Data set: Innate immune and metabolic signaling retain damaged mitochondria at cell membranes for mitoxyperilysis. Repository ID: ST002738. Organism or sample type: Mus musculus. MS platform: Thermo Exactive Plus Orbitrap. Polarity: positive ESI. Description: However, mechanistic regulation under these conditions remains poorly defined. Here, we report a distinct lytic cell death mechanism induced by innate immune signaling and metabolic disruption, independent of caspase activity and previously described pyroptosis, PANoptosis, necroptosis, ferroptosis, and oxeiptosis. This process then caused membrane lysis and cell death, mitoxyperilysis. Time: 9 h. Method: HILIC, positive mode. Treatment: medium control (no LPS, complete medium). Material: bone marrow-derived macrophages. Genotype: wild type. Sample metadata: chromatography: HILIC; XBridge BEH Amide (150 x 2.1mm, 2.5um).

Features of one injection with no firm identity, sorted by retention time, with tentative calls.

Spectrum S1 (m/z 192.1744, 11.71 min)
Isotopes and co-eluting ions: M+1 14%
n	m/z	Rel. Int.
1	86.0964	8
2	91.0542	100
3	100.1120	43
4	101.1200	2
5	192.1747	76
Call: Likely Benzyl-triethylammonium, CC[N+](CC)(CC)Cc1ccccc1 (C13H22N, [M]+). Likely class: Benzene and substituted derivatives. Confidence 0.74.
Possible structures for C13H22N [M]+ (probability): Benzyl-triethylammonium, CC[N+](CC)(CC)Cc1ccccc1, p=0.74; other, p=0.26
Peak assignments: 192.1747: precursor; 100.1120: C6H14N+ (C7H8 lost); 91.0542: C7H7+ benzyl/tropylium; 86.0964: C5H12N+

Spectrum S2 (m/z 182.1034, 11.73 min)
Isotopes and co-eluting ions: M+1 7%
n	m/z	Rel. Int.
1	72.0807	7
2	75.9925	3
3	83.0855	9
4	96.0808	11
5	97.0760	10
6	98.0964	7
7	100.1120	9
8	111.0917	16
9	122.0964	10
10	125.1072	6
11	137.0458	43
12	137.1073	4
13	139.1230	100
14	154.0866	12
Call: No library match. No confident formula. Mass differences fit C2H7N to 137.0458. By mass alone: 154.0866 C8H12NO2+, 137.0458 C5H5N4O+, 125.1072 C7H13N2+, 122.0964 C8H12N+, 111.0917 C6H11N2+, 100.1120 C6H14N+, 97.0760 C5H9N2+, 72.0807 C4H10N+.

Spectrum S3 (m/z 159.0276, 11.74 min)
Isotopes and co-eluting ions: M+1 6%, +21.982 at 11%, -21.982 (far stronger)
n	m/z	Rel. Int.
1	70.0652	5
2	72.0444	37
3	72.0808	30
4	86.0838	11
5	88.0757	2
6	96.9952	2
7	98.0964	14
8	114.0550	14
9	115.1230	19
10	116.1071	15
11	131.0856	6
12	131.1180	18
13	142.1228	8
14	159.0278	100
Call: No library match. No confident formula.

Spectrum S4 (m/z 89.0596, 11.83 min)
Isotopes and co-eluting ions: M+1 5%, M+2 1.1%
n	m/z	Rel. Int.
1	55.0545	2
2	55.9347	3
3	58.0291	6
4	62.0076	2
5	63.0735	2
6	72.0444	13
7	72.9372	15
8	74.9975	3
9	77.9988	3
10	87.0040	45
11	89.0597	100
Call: Ion formula probably C4H9O2+. Possibly formed in the source.

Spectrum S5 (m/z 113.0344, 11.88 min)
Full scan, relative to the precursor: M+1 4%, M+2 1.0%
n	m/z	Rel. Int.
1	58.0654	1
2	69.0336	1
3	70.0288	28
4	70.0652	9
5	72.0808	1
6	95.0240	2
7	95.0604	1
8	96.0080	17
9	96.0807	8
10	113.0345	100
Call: Likely Uracil, O=c1cc[nH]c(=O)[nH]1 (C4H4N2O2, [M+H]+). Likely class: Diazines. Confidence 0.77.
Possible structures for C4H4N2O2 [M+H]+ (probability): Uracil, O=c1cc[nH]c(=O)[nH]1, p=0.77; other, p=0.23
Peak assignments: 113.0345: precursor; 96.0080: C4H2NO2+ (NH3 lost); 95.0240: C4H3N2O+ (H2O lost); 70.0288: C3H4NO+ (HNCO lost)

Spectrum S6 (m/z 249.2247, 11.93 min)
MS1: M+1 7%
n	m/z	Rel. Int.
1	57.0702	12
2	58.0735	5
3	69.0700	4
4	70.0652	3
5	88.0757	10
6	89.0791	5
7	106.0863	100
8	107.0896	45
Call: C13H30NO3+; most likely C13H29NO3 as [M+H]+. No structure assigned. What was isolated is the M+1 isotope of that ion. Confidence 0.76.

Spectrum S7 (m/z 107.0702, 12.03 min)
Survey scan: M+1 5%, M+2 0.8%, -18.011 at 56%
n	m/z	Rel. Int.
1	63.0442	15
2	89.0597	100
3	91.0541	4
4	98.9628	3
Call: [M+H]+ of C4H10O3; a weak lead is Diethylene glycol, OCCOCCO or something close to it. Likely class: Organooxygen compounds. Confidence 0.52.
Possible structures for C4H10O3 [M+H]+ (probability): Diethylene glycol, OCCOCCO, p=0.47; other, p=0.53
Peak assignments: 89.0597: C4H9O2+ (H2O lost); 63.0442: C2H7O2+ (C2H4O lost)

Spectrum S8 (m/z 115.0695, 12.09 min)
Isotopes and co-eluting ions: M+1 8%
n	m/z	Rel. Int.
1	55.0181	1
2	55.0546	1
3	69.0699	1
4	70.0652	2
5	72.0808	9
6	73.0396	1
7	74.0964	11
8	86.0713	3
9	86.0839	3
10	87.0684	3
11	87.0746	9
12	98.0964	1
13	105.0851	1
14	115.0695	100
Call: Composition C4H8N3O+; not identified further. What was isolated is the M+1 isotope of that ion.

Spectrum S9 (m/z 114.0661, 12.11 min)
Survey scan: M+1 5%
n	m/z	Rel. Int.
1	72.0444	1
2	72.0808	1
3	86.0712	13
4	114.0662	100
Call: [M+H]+ of C4H7N3O; best candidate, uncertain: Creatinine, CN1CC(=O)NC1=N. Confidence 0.59.
Possible structures for C4H7N3O [M+H]+ (probability): Creatinine, CN1CC(=O)NC1=N, p=0.59; other, p=0.41
Peak assignments: 114.0662: precursor; 86.0712: C3H8N3+ (CO lost); 72.0444: C3H6NO+ (CH2N2 lost)

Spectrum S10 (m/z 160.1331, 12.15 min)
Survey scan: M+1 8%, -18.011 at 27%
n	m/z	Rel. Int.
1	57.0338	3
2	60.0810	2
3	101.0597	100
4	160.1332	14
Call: [M]+ of C8H18NO2; best candidate, uncertain: Propionylcholine, CCC(=O)OCC[N+](C)(C)C. Confidence 0.62.
Possible structures for C8H18NO2 [M]+ (probability): Propionylcholine, CCC(=O)OCC[N+](C)(C)C, p=0.62; other, p=0.38
Peak assignments: 160.1332: precursor; 101.0597: C5H9O2+ (C3H9N lost)

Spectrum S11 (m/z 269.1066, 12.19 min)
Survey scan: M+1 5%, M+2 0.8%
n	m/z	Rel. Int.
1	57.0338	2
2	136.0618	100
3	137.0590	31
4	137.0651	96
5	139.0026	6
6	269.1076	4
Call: [M+H]+ of C10H13N5O4; probably Adenosine, Nc1ncnc2c1ncn2C1OC(CO)C(O)C1O or a near isomer. What was isolated is the M+1 isotope of that ion. Confidence 0.71.

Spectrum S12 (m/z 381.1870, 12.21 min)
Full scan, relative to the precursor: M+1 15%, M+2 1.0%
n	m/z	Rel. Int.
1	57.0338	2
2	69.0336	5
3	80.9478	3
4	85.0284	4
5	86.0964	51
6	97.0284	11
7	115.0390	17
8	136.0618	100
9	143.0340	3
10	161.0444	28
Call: C16H25N6O5+; most likely C16H24N6O5 as [M+H]+. No structure assigned. Likely class: Purine nucleosides. Confidence 0.98.
Possible structures for C16H24N6O5 [M+H]+ (probability): CC(C)CC(N)C(=O)OC1C(O)C(CO)OC1n1cnc2c(N)ncnc21, p=0.08; CC(C)CC(N)C(=O)OC1C(CO)OC(n2cnc3c(N)ncnc32)C1O (in silico), p=0.05; other, p=0.87
Peak assignments: 161.0444: C6H9O5+; 136.0618: C5H6N5+; 115.0390: C5H7O3+; 97.0284: C5H5O2+; 86.0964: C5H12N+; 85.0284: C4H5O2+; 69.0336: C4H5O+

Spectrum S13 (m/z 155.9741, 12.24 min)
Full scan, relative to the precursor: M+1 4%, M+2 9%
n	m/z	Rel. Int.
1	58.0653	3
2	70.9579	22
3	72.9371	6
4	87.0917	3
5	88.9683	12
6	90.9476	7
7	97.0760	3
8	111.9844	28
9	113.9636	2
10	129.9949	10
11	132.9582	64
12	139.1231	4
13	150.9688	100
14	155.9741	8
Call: Reads as inorganic or metal-containing ion. Confidence 0.80.

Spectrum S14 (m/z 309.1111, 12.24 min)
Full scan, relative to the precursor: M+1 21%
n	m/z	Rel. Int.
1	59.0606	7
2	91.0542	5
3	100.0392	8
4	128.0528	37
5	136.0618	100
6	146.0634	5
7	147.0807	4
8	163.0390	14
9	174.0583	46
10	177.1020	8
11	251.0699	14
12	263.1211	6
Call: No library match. No confident formula. By mass alone: 136.0618 C5H6N5+, 100.0392 C4H6NO2+, 59.0606 C2H7N2+. Possible markers: 136.0618 (protonated adenine).

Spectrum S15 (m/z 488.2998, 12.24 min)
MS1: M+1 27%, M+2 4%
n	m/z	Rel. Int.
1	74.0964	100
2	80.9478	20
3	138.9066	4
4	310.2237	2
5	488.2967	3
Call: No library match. Tentative formulas, best first: C28H42NO6+ (31% of fragment height). By mass alone: 74.0964 C4H12N+.

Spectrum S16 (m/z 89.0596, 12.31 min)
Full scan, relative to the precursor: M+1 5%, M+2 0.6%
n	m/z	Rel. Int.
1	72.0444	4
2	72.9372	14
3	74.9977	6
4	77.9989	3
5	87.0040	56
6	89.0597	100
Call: Ion formula probably C4H9O2+. Another ion of the same compound would help confirm this.

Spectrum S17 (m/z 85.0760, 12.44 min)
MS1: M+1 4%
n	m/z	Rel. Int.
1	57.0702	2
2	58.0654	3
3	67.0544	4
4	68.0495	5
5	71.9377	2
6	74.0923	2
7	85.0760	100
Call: C4H9N2+; most likely C4H8N2 as [M+H]+. No structure assigned.

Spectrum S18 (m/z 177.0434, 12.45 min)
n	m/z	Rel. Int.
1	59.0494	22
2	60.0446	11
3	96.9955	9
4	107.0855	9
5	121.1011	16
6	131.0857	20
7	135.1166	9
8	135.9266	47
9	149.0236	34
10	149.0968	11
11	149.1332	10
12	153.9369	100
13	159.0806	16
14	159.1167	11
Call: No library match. No confident formula. By mass alone: 60.0446 C2H6NO+, 59.0494 C3H7O+.

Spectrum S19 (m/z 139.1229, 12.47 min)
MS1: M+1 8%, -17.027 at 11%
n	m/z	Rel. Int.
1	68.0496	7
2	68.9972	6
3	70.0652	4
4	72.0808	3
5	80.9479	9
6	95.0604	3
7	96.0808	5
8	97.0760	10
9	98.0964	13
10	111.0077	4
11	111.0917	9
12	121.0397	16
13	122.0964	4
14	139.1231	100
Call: Composition C8H15N2+; not identified further. This scan alone may not settle the call. Confidence 0.96.
Peak assignments: 139.1231: precursor; 122.0964: C8H12N+ (NH3 lost); 111.0917: C6H11N2+ (C2H4 lost); 98.0964: C6H12N+ (C2H3N lost); 97.0760: C5H9N2+ (C3H6 lost); 96.0808: C6H10N+ (C2H5N lost); 95.0604: C5H7N2+ (C3H8 lost); 72.0808: C4H10N+ (C4H5N lost); 70.0652: C4H8N+ (C4H7N lost); 68.0496: C4H6N+ (C4H9N lost)

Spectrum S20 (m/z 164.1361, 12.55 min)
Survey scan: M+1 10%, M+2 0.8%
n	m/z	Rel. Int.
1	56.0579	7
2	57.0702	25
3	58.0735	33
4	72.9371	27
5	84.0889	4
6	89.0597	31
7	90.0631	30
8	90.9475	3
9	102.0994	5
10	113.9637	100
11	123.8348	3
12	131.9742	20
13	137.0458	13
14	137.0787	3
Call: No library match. No confident formula.

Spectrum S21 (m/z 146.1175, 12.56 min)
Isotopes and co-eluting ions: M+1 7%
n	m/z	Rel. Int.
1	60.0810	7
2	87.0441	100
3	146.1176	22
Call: Composition C7H16NO2+; not identified further. Confidence 1.00.
Possible structures for C7H16NO2 [M]+ (probability): Deoxycarnitine, C[N+](C)(C)CCCC(=O)O, p=0.41; Acetylcholine, CC(=O)OCC[N+](C)(C)C, p=0.32; other, p=0.27
Peak assignments: 146.1176: precursor; 87.0441: C4H7O2+ (C3H9N lost); 60.0810: C3H10N+ (C4H6O2 lost)

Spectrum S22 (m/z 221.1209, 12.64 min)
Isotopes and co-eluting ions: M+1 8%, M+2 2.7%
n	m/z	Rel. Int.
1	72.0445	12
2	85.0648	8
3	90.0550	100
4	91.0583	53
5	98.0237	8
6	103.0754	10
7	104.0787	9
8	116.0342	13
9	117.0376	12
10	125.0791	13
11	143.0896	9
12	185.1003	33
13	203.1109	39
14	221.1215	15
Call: Composition C9H18NO5+; not identified further. What was isolated is the M+1 isotope of that ion.

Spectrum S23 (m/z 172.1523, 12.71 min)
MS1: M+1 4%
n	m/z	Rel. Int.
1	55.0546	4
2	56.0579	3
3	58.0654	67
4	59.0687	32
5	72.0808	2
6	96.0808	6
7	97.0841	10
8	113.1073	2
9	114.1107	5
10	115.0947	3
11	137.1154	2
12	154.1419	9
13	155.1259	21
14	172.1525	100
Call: Composition C9H19N2O+; not identified further. What was isolated is the M+1 isotope of that ion.

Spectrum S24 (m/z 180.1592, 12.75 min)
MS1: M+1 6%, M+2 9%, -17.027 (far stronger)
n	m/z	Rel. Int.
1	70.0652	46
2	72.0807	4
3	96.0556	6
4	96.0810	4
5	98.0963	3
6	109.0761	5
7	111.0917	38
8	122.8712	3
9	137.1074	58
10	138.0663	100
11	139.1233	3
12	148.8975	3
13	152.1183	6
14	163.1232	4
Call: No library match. No confident formula.

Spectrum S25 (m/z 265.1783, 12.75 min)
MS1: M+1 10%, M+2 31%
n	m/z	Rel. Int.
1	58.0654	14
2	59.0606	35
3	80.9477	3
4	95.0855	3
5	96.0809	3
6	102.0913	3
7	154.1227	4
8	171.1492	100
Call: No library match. No confident formula. By mass alone: 171.1492 C9H19N2O+, 59.0606 C2H7N2+, 58.0654 C3H8N+.

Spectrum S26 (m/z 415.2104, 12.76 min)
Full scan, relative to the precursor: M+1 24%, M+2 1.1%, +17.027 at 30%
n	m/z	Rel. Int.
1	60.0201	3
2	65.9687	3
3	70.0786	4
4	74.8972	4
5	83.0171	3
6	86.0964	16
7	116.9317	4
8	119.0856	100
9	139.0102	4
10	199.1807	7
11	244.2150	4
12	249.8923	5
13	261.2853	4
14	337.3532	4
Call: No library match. No confident formula. By mass alone: 119.0856 C9H11+, 86.0964 C5H12N+. Possible markers: 86.0964 (leucine or isoleucine immonium).

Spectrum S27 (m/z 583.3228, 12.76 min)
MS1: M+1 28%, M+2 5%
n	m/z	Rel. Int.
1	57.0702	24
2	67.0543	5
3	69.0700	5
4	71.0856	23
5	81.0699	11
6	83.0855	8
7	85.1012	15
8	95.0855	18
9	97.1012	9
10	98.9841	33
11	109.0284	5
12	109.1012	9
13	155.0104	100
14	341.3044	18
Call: Likely the lipid LPI 18:0 (C27H53O12P, [M+H-H2O]+). Confidence 0.84.
Peak assignments: 341.3044: C21H41O3+; 155.0104: C3H8O5P+; 109.1012: C8H13+; 109.0284: C6H5O2+; 98.9841: H4O4P+; 97.1012: C7H13+; 95.0855: C7H11+; 85.1012: C6H13+; 83.0855: C6H11+; 81.0699: C6H9+; 71.0856: C5H11+; 69.0700: C5H9+; 67.0543: C5H7+; 57.0702: C4H9+

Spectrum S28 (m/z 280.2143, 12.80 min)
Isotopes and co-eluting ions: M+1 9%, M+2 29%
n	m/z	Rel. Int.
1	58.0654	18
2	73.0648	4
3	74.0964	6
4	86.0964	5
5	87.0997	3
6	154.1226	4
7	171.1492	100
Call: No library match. No confident formula. By mass alone: 171.1492 C9H19N2O+, 86.0964 C5H12N+, 74.0964 C4H12N+, 58.0654 C3H8N+.

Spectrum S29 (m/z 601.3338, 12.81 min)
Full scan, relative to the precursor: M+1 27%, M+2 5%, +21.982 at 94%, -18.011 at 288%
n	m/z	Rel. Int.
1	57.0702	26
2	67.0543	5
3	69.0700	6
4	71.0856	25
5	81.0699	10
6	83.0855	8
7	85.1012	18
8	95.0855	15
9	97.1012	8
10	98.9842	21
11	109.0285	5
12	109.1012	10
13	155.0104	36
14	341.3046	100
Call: Likely the lipid LPI 18:0 (C27H53O12P, [M+H]+). Confidence 0.88.
Peak assignments: 341.3046: C21H41O3+; 155.0104: C3H8O5P+; 109.1012: C8H13+; 109.0285: C6H5O2+; 98.9842: H4O4P+; 97.1012: C7H13+; 95.0855: C7H11+; 85.1012: C6H13+; 83.0855: C6H11+; 81.0699: C6H9+; 71.0856: C5H11+; 69.0700: C5H9+; 67.0543: C5H7+; 57.0702: C4H9+
